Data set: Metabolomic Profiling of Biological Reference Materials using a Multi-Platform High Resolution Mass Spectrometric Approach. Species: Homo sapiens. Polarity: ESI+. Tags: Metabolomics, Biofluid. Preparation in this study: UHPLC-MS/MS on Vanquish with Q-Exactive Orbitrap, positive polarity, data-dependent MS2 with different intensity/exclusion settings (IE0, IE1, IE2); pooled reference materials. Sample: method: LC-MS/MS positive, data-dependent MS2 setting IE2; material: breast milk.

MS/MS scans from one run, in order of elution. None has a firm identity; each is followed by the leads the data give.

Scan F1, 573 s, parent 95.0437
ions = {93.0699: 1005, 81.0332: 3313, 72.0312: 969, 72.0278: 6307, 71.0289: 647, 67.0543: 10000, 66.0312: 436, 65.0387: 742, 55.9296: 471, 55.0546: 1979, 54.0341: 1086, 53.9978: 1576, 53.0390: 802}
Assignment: No confident match or formula.

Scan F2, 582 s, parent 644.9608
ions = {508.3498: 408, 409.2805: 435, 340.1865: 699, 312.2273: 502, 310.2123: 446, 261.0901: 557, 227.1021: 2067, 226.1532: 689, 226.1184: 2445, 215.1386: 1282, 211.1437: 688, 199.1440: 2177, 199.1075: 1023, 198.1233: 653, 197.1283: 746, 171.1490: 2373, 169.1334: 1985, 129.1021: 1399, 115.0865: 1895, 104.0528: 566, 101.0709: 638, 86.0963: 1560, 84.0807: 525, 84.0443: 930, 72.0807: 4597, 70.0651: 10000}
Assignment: Fragments with one fitting formula: 171.1490 C9H19N2O+, 169.1334 C9H17N2O+, 129.1021 C6H13N2O+, 115.0865 C5H11N2O+, 101.0709 C4H9N2O+, 86.0963 C5H12N+, 84.0807 C5H10N+, 84.0443 C4H6NO+, 72.0807 C4H10N+, 70.0651 C4H8N+. Often a marker: 86.0963 (leucine or isoleucine immonium), 70.0651 (proline immonium); isomers are possible.

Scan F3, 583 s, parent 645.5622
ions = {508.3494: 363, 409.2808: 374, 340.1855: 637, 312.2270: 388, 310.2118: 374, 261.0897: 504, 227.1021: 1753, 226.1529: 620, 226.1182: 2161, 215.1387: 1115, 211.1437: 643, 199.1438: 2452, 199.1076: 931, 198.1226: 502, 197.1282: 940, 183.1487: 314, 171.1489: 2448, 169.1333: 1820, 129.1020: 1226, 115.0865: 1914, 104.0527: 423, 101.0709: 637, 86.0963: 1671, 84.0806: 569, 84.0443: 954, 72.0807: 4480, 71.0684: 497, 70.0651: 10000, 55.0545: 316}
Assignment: Fragments with one fitting formula: 171.1489 C9H19N2O+, 169.1333 C9H17N2O+, 129.1020 C6H13N2O+, 115.0865 C5H11N2O+, 101.0709 C4H9N2O+, 86.0963 C5H12N+, 84.0806 C5H10N+, 84.0443 C4H6NO+, 72.0807 C4H10N+, 70.0651 C4H8N+. Often a marker: 86.0963 (leucine or isoleucine immonium), 70.0651 (proline immonium); isomers are possible.

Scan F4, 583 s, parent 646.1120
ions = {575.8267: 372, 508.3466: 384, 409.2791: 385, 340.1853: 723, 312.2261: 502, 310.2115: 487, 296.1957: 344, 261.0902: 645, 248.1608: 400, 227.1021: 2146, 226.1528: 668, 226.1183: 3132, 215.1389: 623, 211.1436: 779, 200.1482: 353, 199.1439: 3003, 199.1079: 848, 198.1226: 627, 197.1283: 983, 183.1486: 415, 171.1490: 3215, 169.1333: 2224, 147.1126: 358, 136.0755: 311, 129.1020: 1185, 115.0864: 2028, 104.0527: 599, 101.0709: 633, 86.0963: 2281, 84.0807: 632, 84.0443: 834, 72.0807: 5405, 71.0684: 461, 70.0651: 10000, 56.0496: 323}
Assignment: Fragments with one fitting formula: 171.1490 C9H19N2O+, 169.1333 C9H17N2O+, 129.1020 C6H13N2O+, 115.0864 C5H11N2O+, 101.0709 C4H9N2O+, 86.0963 C5H12N+, 84.0807 C5H10N+, 84.0443 C4H6NO+, 72.0807 C4H10N+, 70.0651 C4H8N+. Often a marker: 86.0963 (leucine or isoleucine immonium), 70.0651 (proline immonium); isomers are possible.

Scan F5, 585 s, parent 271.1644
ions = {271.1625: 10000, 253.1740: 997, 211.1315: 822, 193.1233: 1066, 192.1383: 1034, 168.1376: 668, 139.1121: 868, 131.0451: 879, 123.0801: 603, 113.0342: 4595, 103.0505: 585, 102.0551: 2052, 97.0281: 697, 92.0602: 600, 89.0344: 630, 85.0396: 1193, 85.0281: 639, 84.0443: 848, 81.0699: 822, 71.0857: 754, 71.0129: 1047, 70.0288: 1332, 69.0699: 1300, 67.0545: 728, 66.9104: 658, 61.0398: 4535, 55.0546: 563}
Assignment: Best ion formula, uncertain: C13H23N2O4+. This ion alone may not settle the call. Confidence 0.50.
Peak assignments: 55.0546 C4H7+; 67.0545 C5H7+; 69.0699 C5H9+; 70.0288 C3H4NO+; 71.0129 C3H3O2+; 71.0857 C5H11+; 81.0699 C6H9+; 84.0443 C4H6NO+; 85.0281 C4H5O2+; 85.0396 C3H5N2O+; 89.0344 C2H5N2O2+; 97.0281 C5H5O2+; 102.0551 C4H8NO2+; 103.0505 C3H7N2O2+; 113.0342 C4H5N2O2+; 123.0801 C8H11O+; 131.0451 C4H7N2O3+; 139.1121 C9H15O+; 168.1376 C10H18NO+; 192.1383 C12H18NO+ loss of CH5NO3; 271.1625 precursor

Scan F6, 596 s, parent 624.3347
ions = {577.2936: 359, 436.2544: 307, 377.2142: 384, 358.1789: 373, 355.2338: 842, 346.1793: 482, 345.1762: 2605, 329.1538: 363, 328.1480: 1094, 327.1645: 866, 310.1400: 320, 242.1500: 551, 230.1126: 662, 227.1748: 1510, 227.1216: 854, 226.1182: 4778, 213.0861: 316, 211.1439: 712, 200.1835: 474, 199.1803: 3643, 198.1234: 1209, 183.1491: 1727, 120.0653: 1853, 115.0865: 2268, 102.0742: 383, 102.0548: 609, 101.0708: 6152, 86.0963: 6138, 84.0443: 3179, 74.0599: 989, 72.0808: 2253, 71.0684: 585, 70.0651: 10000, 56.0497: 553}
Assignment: Best ion formula, uncertain: C28H46N7O9+. Confidence 0.50.
Peak assignments: 56.0497 C3H6N+; 70.0651 C4H8N+; 72.0808 C4H10N+; 74.0599 C3H8NO+; 84.0443 C4H6NO+; 86.0963 C5H12N+; 101.0708 C4H9N2O+; 102.0548 C4H8NO2+; 115.0865 C5H11N2O+; 120.0653 C4H10NO3+; 183.1491 C10H19N2O+; 198.1234 C9H16N3O2+; 199.1803 C11H23N2O+; 211.1439 C11H19N2O2+; 226.1182 C10H16N3O3+; 227.1748 C12H23N2O2+; 230.1126 C9H16N3O4+; 242.1500 C11H20N3O3+; 327.1645 C13H27O9+; 345.1762 C14H25N4O6+; 355.2338 C17H31N4O4+

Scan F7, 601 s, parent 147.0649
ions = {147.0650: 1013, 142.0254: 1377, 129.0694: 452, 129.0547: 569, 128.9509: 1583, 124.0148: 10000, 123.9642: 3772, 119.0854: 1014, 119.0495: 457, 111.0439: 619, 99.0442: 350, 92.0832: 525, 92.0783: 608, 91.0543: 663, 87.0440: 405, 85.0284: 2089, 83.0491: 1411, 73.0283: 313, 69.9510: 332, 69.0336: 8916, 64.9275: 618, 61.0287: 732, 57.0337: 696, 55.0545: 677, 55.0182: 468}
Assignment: Composition C6H11O4+; not identified further. Much of the strong signal is not assigned to this ion.

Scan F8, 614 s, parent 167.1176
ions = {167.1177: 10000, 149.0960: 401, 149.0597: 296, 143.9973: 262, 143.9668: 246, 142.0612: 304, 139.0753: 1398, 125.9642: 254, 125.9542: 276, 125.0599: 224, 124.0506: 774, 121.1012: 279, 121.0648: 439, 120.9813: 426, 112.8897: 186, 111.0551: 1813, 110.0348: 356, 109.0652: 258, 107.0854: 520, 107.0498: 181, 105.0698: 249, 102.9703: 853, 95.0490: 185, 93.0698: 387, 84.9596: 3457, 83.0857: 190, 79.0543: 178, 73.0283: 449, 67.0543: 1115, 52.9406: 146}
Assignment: Best ion formula, uncertain: C9H15N2O+.

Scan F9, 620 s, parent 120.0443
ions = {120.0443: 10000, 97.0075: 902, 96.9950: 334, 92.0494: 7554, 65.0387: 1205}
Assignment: [M+H-H2O]+ of C7H7NO2; best candidate, uncertain: 2-Aminobenzoic acid, Nc1ccccc1C(=O)O. Confidence 0.61.
Structure candidates for C7H7NO2 [M+H-H2O]+, most likely first: 2-Aminobenzoic acid, Nc1ccccc1C(=O)O (61%); not listed (39%)
Peak assignments: 65.0387 C5H5+ loss of C2HNO; 92.0494 C6H6N+ loss of CO; 120.0443 precursor

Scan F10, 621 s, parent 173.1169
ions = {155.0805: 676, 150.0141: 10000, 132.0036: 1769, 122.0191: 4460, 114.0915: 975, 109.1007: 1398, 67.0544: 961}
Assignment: Best ion formula, uncertain: C9H17O3+. This ion alone may not settle the call. Much of the strong signal is not assigned to this ion.

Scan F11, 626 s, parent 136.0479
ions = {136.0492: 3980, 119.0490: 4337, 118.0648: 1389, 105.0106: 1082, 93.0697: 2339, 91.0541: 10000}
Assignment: No annotation.

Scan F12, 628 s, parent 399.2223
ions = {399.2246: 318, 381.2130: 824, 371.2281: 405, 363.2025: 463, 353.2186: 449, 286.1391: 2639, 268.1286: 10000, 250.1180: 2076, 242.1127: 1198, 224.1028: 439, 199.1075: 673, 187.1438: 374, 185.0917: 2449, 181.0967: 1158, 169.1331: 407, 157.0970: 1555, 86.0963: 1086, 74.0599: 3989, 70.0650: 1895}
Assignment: C18H31N4O6+; most likely C18H30N4O6 as [M+H]+. No structure assigned. Confidence 0.72.
Peak assignments: 70.0650 C4H8N+; 74.0599 C3H8NO+; 86.0963 C5H12N+; 157.0970 C7H13N2O2+; 169.1331 C9H17N2O+; 181.0967 C9H13N2O2+; 185.0917 C8H13N2O3+; 199.1075 C9H15N2O3+; 224.1028 C10H14N3O3+; 242.1127 C10H16N3O4+; 250.1180 C12H16N3O3+; 268.1286 C12H18N3O4+; 286.1391 C12H20N3O5+; 353.2186 C17H29N4O4+ loss of CH2O2; 363.2025 C18H27N4O4+ loss of 2 H2O; 371.2281 C17H31N4O5+ loss of CO; 381.2130 C18H29N4O5+ loss of H2O; 399.2246 precursor

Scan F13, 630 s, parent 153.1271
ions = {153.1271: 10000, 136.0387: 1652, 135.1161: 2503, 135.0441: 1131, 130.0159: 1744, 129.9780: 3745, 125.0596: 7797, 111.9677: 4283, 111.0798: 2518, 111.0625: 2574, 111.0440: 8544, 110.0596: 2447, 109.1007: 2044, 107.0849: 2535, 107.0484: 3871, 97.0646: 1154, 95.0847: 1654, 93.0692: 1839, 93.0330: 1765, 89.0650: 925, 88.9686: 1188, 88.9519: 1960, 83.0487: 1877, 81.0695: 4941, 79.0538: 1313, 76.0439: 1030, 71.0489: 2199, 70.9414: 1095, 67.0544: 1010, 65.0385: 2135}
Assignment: Composition C10H17O+; not identified further.

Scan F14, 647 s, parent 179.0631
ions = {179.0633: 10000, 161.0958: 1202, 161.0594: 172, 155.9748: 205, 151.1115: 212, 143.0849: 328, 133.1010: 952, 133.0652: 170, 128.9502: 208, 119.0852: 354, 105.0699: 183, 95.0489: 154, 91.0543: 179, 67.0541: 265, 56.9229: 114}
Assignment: Fragments with one fitting formula: 143.0849 C11H11+, 119.0852 C9H11+, 105.0699 C8H9+, 91.0543 C7H7+, 67.0541 C5H7+.

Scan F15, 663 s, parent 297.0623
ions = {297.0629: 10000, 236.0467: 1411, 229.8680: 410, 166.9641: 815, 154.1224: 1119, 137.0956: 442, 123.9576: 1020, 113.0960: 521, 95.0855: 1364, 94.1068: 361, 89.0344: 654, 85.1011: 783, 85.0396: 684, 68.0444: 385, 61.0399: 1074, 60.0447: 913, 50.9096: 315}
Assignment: Fragments with one fitting formula: 137.0956 C9H13O+, 113.0960 C7H13O+, 95.0855 C7H11+, 85.1011 C6H13+, 85.0396 C3H5N2O+, 60.0447 C2H6NO+.
